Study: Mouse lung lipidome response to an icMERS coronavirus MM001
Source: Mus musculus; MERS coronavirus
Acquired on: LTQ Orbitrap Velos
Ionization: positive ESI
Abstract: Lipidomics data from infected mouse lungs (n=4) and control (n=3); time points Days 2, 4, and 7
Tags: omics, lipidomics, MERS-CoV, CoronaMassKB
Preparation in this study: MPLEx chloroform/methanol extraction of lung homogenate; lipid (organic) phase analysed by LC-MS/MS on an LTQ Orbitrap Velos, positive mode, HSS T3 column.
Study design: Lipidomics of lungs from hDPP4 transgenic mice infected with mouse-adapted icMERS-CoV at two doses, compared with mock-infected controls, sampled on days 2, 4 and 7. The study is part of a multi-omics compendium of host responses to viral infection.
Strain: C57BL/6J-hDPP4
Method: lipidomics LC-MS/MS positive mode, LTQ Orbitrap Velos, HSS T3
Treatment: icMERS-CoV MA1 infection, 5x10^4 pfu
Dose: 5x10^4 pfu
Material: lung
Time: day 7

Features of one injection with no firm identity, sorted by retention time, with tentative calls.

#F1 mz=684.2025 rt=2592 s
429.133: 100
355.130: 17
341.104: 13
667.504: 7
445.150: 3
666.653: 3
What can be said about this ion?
Reads as siloxane background ion. This scan alone may not settle the call. (p = 0.93)

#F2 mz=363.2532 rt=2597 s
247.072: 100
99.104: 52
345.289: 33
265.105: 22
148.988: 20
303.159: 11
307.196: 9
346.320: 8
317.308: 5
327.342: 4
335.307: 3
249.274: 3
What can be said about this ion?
The ion is C22H35O4+. This scan alone may not settle the call. Much of the strong signal is not assigned to this ion.

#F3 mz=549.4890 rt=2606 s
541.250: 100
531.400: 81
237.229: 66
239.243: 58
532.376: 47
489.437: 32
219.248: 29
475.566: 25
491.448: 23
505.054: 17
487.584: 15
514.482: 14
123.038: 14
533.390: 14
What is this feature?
The ion is C35H65O4+. This scan alone may not settle the call.

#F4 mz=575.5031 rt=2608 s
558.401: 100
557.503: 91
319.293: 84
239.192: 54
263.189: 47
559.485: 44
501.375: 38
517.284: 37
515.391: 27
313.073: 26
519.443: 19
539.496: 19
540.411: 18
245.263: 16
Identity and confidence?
The ion is C37H67O4+. This scan alone may not settle the call.

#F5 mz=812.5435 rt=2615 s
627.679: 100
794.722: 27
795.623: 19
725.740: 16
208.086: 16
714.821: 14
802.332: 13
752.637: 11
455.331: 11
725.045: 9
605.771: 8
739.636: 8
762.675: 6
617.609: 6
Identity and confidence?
Ion formula probably C44H79NO10P+. Much of the strong signal is not assigned to this ion.

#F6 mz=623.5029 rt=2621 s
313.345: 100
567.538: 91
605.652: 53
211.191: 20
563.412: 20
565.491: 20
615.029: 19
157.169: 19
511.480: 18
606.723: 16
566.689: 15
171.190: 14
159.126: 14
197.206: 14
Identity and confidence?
The ion is C41H67O4+. This scan alone may not settle the call.

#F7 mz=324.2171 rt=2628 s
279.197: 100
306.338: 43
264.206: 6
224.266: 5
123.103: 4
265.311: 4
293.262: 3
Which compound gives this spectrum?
Ion formula probably C18H30NO4+. (p = 0.83).
Annotated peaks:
m/z 279.197 C17H27O3+ loss of CH3NO

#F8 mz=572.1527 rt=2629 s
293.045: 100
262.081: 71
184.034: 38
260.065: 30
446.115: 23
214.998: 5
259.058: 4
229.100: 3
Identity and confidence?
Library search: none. Candidate ion formulas, none certain: C29H27NNaO10+ (score 0.09, explains 90%).

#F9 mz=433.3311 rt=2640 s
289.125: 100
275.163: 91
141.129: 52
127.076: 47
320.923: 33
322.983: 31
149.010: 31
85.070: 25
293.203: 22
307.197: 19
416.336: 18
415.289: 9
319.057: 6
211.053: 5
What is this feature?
Ion formula probably C27H45O4+. Much of the strong signal is not assigned to this ion.

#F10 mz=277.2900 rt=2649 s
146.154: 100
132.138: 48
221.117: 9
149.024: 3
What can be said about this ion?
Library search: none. Formula: undetermined.

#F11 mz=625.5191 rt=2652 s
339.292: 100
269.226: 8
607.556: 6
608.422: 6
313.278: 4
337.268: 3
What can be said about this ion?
The ion is C41H69O4+. This scan alone may not settle the call.

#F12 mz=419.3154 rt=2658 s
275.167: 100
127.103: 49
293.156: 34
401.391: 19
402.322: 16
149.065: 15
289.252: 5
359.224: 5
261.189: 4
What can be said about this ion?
Ion formula probably C26H43O4+. This scan alone may not settle the call. Much of the strong signal is not assigned to this ion.

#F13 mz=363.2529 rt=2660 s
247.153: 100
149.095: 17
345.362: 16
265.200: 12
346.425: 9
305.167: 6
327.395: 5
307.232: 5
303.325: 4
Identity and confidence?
The ion is C22H35O4+. This scan alone may not settle the call. Much of the strong signal is not assigned to this ion.

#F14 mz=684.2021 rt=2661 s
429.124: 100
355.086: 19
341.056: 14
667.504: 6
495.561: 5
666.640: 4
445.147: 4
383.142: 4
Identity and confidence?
Reads as siloxane background ion. This scan alone may not settle the call. (p = 0.93)

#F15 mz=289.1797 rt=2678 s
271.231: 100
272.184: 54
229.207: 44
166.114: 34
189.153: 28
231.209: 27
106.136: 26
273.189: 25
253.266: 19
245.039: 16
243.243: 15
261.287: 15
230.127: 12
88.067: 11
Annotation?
Ion formula probably C18H25O3+. This scan alone may not settle the call. Much of the strong signal is not assigned to this ion.

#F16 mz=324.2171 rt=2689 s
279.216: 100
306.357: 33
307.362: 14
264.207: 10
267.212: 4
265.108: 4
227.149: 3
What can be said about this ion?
Ion formula probably C18H30NO4+. This scan alone may not settle the call. Much of the strong signal is not assigned to this ion.

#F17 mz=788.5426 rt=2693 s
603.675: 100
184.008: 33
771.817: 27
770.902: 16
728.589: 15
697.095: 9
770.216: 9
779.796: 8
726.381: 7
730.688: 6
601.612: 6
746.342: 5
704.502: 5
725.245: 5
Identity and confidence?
Ion formula probably C42H79NO10P+. Much of the strong signal is not assigned to this ion.

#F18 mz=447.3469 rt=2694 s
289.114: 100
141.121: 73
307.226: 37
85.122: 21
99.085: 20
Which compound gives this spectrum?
Likely formula C28H46O4 ([M+H]+, ion C28H47O4+). Much of the strong signal is not assigned to this ion.

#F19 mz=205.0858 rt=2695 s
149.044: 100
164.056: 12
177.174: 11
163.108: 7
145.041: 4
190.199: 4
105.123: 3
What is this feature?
Reads as siloxane background ion. (p = 0.95)

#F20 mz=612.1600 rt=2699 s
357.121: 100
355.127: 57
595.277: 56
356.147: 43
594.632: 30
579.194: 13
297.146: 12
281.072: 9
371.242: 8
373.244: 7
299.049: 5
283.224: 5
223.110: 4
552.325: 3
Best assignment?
Reads as siloxane background ion. This scan alone may not settle the call. (p = 0.93)

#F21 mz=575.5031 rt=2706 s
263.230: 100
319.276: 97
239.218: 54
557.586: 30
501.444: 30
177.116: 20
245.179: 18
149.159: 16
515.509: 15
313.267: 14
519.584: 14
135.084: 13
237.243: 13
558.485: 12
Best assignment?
The ion is C37H67O4+. This scan alone may not settle the call.

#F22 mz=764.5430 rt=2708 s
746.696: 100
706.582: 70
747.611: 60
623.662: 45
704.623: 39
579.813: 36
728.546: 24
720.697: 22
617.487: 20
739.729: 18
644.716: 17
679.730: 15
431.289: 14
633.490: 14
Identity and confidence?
Ion formula probably C40H79NO10P+. Much of the strong signal is not assigned to this ion.

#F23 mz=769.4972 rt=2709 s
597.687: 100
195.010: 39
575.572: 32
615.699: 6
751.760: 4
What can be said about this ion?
Ion formula probably C40H75NaO10P+. This ion alone may not settle the call. Much of the strong signal is not assigned to this ion.

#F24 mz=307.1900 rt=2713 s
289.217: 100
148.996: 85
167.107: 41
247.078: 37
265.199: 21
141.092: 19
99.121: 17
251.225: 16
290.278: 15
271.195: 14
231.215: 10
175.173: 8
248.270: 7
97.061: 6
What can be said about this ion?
The ion is C18H27O4+. This scan alone may not settle the call. Much of the strong signal is not assigned to this ion.

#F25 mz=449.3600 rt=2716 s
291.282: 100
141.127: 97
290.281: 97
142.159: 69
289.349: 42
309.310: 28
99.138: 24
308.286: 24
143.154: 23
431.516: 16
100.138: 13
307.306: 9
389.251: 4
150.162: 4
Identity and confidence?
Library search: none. Formula: undetermined. Small ions: 143.154 C8H19N2+, 142.159 C9H20N+.

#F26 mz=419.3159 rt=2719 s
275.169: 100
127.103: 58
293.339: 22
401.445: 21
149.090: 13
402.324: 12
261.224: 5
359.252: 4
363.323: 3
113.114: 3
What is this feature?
Ion formula probably C26H43O4+. Much of the strong signal is not assigned to this ion.

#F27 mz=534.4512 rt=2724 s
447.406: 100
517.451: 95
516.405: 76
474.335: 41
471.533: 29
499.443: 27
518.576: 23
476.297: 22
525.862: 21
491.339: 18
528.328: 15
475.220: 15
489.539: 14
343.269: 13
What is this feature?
Ion formula probably C33H60NO4+.

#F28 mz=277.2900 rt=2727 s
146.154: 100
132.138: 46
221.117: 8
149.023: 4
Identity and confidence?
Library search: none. Formula: undetermined.

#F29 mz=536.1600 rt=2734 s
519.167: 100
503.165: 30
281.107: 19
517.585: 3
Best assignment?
Reads as siloxane background ion. This scan alone may not settle the call. (p = 0.93)
